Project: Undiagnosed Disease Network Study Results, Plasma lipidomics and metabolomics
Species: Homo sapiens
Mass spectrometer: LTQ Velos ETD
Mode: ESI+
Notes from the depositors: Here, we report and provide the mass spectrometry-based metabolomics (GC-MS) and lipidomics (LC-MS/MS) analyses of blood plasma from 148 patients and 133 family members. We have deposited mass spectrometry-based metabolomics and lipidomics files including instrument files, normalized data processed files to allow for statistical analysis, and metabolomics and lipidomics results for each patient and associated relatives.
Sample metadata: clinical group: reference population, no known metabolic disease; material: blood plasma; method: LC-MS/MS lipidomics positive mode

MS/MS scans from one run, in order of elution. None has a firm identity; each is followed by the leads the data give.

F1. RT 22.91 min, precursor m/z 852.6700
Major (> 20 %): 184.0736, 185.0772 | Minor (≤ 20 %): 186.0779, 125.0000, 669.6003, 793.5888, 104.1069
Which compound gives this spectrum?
Likely the lipid PC O-42:5 (C50H92NO7P, [M+H]+). What was isolated is the M+2 isotope of that ion.

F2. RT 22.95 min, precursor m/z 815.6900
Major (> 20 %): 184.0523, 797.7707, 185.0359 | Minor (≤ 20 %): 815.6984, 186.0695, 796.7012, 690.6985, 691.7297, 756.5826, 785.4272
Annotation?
A weak lead: SM 42:2;O2, C47H93N2O6P, [M+H]+. What was isolated is the M+2 isotope of that ion.

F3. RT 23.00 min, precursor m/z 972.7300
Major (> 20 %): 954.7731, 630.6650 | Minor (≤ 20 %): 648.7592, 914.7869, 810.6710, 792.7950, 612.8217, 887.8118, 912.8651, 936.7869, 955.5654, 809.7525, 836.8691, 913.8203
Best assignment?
Best ion formula, uncertain: C54H102NO13+. A better scan would help confirm this.

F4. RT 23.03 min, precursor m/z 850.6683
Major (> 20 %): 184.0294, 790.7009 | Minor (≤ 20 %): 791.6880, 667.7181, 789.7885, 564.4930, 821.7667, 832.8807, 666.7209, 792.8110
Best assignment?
Best ion formula, uncertain: C50H93NO7P+. A better scan would help confirm this.

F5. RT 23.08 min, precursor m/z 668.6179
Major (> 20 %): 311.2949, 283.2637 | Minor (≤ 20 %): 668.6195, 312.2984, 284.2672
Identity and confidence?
Best ion formula, uncertain: C41H82NO5+.
Annotated peaks: m/z 668.6195 precursor; m/z 311.2949 C20H39O2+; m/z 283.2637 C18H35O2+

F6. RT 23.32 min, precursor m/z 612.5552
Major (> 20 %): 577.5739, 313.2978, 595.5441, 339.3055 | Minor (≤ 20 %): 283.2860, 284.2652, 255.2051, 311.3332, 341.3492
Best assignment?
The ion is C37H74NO5+. A better scan would help confirm this. Some main peaks are unassigned, so the spectrum may be mixed.

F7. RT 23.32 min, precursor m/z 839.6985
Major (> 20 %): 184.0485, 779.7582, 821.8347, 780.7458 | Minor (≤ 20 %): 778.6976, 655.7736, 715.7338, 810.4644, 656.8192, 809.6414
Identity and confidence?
The ion is C49H96N2O6P+. A better scan would help confirm this.

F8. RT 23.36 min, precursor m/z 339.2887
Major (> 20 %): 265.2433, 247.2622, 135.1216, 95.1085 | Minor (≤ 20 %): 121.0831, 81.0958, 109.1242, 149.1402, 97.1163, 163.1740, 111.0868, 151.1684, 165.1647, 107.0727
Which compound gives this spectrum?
The ion is C21H39O3+. A better scan would help confirm this. Some main peaks are unassigned, so the spectrum may be mixed.
